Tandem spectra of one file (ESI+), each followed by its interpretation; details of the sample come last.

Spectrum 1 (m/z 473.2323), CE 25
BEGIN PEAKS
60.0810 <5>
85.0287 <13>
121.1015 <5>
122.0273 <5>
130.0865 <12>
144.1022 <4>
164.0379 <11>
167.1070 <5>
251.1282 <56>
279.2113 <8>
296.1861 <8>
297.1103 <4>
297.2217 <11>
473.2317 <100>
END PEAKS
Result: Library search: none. Ranked ion formulas (unconfirmed): C22H37N2O7S+ (94% of fragment height). Small ions: 130.0865 C6H12NO2+, 85.0287 C4H5O2+, 60.0810 C3H10N+.

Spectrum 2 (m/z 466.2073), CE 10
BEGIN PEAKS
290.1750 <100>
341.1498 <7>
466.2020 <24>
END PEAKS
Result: Ion formula probably C23H32NO9+.

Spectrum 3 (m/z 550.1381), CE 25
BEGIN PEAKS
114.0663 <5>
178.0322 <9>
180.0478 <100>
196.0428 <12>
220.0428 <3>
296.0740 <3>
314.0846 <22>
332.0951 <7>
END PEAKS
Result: Assigned ions: 314.0846 C17H16NO3S+, 196.0428 C9H10NO2S+, 180.0478 C9H10NOS+, 178.0322 C9H8NOS+. Ion formula probably C25H28NO11S+.

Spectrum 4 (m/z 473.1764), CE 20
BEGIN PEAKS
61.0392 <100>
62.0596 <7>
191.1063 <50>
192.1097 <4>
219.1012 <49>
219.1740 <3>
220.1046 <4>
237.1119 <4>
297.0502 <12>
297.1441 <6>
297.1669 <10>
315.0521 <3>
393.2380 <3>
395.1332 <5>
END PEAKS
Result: Ion formula probably C20H29N2O11+. This ion alone may not settle the call.

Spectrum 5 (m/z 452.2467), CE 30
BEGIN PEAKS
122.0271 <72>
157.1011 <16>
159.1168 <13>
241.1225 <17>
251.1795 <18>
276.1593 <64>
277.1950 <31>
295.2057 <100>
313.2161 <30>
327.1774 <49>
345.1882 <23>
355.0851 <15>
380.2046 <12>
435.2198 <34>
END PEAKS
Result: Ion formula probably C18H39NNaO10+. This ion alone may not settle the call. Much of the strong signal is not assigned to this ion.

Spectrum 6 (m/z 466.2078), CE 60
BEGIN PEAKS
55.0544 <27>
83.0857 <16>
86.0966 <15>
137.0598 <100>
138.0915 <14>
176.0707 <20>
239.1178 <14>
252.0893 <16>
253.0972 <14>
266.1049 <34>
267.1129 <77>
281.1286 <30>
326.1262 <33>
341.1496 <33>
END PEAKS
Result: The ion is C23H32NO9+. A better scan would help confirm this.

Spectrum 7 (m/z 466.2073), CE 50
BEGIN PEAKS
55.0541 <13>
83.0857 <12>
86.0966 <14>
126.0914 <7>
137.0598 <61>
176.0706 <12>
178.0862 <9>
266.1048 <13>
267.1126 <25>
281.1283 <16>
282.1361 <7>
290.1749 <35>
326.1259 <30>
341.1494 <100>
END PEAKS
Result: The ion is C23H32NO9+. A better scan would help confirm this.

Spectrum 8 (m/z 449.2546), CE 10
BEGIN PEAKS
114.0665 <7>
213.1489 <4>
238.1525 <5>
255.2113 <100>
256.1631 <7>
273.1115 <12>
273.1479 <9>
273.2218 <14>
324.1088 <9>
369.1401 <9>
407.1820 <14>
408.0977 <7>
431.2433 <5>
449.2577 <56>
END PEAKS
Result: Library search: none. Ranked ion formulas (unconfirmed): C26H33N4O3+ (43% of fragment height). Mass differences fit C6H8O6 to 273.2218. Small ions: 114.0665 C4H8N3O+.

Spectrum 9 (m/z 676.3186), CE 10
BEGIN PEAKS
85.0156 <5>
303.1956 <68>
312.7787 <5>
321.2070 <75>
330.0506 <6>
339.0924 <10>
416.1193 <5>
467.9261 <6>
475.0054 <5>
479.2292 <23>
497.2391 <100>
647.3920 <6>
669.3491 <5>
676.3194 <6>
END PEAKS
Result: Ion C31H50NO15+, likely [M+NH4]+ of C31H46O15; structure open.

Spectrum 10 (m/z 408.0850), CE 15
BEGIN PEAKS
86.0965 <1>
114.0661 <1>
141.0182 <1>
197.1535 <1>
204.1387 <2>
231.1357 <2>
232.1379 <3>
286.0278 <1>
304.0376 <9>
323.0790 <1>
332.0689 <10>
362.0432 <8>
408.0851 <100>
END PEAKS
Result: Assigned ions: 332.0689 C17H15ClNO4+, 304.0376 C15H11ClNO4+. Ion C19H19ClNO7+, likely [M+H]+ of C19H18ClNO7; structure open. Likely class: Benzene and substituted derivatives.
Ranked candidates for C19H18ClNO7 [M+H]+: CCOC(=O)c1c(COCC(=O)O)nc(C)c(C(=O)O)c1-c1ccccc1Cl (0.51); none of these (0.49)

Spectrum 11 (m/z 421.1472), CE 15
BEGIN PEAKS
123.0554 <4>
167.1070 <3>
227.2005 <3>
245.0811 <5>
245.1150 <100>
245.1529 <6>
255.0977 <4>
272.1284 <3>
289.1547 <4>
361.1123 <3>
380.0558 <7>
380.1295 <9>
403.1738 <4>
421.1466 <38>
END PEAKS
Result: Ion C19H26NaO9+, likely [M+Na]+ of C19H26O9; structure open. A better scan would help confirm this.

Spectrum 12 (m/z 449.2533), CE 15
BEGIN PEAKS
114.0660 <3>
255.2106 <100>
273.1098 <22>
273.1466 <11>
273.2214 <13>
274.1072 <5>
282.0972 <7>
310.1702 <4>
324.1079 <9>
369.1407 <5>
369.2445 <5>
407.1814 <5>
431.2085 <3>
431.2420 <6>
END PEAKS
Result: [M+H-H2O]+ of C25H38O8; a weak lead is Androsterone glucuronide, CC12CCC3C(CCC4CC(OC5OC(C(=O)O)C(O)C(O)C5O)CCC43C)C1CCC2=O or something close to it.
Ranked candidates for C25H38O8 [M+H-H2O]+: Androsterone glucuronide, CC12CCC3C(CCC4CC(OC5OC(C(=O)O)C(O)C(O)C5O)CCC43C)C1CCC2=O (0.40); 5alpha-dihydrotestosterone 17-O-(beta-glucuronate), CC12CCC(=O)CC1CCC1C2CCC2(C)C(OC3OC(C(=O)O)C(O)C(O)C3O)CCC12 (0.05); none of these (0.55)

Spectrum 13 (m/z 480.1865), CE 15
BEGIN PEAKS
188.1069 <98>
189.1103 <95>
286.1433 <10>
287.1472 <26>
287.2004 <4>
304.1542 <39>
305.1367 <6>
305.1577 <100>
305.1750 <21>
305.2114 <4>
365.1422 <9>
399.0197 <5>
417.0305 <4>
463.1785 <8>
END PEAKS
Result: The ion is C23H30NO10+. A better scan would help confirm this.

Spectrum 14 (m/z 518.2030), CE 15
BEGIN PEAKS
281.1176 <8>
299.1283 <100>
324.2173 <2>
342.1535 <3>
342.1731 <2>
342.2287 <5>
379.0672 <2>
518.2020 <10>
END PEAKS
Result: Fragment formulas: 299.1283 C18H19O4+, 281.1176 C18H17O3+. Ion formula probably C26H32NO10+.

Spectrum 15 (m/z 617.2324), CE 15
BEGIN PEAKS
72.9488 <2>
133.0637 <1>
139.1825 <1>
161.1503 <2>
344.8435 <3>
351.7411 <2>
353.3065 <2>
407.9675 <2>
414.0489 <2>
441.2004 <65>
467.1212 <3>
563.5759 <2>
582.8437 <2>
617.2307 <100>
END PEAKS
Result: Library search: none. Ranked ion formulas (unconfirmed): C26H41N4O9S2+ (54% of fragment height). Mass differences fit C6H8O6 to 441.2004.

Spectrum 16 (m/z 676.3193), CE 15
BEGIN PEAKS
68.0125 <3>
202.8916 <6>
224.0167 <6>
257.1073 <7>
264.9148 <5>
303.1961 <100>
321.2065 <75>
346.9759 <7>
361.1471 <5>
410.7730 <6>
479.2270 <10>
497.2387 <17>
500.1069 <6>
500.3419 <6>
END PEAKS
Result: Ion C31H50NO15+, likely [M+NH4]+ of C31H46O15; structure open.

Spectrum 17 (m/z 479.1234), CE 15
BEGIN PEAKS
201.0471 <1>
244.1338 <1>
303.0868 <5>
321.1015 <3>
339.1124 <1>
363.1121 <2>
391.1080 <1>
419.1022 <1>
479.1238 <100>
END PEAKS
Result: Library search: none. Ranked ion formulas (unconfirmed): C20H23N4O8S+ (100% of fragment height). Mass differences fit C2H4O2 to 419.1022.

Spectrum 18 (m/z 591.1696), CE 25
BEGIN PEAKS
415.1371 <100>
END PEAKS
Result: Ion formula probably C26H32NaO14+.

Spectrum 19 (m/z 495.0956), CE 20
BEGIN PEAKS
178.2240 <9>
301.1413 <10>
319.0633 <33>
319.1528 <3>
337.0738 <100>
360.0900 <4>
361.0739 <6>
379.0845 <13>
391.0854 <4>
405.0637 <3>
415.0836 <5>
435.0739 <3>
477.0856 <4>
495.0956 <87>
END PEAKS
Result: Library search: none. Ranked ion formulas (unconfirmed): C25H20ClN2O7+ (85% of fragment height). Mass differences fit C6H8O6 to 319.0633.

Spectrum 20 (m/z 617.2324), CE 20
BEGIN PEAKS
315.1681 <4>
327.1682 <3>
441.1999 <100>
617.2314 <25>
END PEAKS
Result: Assigned ions: 441.1999 C22H30N2NaO6+, 315.1681 C16H24N2NaO3+. Ion formula probably C28H38N2NaO12+.

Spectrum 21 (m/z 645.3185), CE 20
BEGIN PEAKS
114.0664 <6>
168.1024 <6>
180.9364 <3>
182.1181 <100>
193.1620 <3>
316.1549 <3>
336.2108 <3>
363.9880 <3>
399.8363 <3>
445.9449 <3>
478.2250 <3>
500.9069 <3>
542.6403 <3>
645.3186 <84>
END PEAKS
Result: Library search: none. Ranked ion formulas (unconfirmed): C23H48F3N4O13+ (54% of fragment height). Small ions: 168.1024 C9H14NO2+, 114.0664 C4H8N3O+.

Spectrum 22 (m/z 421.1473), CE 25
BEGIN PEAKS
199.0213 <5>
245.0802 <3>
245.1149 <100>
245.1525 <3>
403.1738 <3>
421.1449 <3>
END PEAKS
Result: Fragments: 245.1149 C13H18NaO3+, 199.0213 C6H8NaO6+. Ion C19H26NaO9+, likely [M+Na]+ of C19H26O9; structure open.

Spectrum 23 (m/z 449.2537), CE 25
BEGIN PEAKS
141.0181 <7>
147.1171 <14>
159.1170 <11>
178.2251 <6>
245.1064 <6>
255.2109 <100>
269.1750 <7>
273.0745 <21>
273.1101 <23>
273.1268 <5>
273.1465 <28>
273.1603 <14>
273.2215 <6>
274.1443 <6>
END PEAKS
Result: Fragments: 269.1750 C15H25O4+, 255.2109 C19H27+, 159.1170 C12H15+, 147.1171 C11H15+. Ion formula probably C25H37O7+.

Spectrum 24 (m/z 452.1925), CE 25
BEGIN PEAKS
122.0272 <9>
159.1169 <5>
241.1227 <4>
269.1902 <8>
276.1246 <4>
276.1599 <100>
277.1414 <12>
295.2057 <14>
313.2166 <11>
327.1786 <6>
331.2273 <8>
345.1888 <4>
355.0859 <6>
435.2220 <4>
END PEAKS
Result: Ion formula probably C22H30NO9+.

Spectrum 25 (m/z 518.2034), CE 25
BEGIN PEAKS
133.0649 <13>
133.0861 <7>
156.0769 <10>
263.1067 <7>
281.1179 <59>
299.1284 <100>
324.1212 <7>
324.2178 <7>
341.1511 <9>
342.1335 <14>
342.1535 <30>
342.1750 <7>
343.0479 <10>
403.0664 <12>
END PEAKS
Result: Main product ions: 342.1335 C19H20NO5+, 299.1284 C18H19O4+, 281.1179 C18H17O3+, 133.0649 C9H9O+. Ion formula probably C26H32NO10+.

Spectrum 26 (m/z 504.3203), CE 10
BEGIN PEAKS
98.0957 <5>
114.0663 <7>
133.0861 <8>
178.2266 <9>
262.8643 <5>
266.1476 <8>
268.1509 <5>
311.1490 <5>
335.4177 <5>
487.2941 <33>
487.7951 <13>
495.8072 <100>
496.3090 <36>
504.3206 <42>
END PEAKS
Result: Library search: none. No formula scored well. Mass differences fit NH3 to 487.2941. Small ions: 133.0861 C6H13O3+, 114.0663 C4H8N3O+.

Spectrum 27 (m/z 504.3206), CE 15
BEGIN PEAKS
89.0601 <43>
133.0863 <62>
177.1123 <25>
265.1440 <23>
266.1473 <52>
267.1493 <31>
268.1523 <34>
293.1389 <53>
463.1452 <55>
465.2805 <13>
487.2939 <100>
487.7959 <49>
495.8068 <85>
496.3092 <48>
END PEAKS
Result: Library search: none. No formula scored well. Mass differences fit NH3 to 487.2939. Small ions: 133.0863 C6H13O3+, 89.0601 C4H9O2+.

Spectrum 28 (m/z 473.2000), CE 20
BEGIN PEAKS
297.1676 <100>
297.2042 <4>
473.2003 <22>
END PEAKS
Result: Ion formula probably C20H34NaO11+.

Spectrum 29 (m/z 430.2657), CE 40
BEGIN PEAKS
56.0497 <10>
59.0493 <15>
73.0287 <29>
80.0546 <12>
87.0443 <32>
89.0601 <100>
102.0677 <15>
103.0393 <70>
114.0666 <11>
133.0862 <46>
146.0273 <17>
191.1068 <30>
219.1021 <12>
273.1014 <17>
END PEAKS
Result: Ion C18H40NO10+, likely [M+NH4]+ of C18H36O10; structure open. A better scan would help confirm this.

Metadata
Organism listed for the study: Homo sapiens
Project: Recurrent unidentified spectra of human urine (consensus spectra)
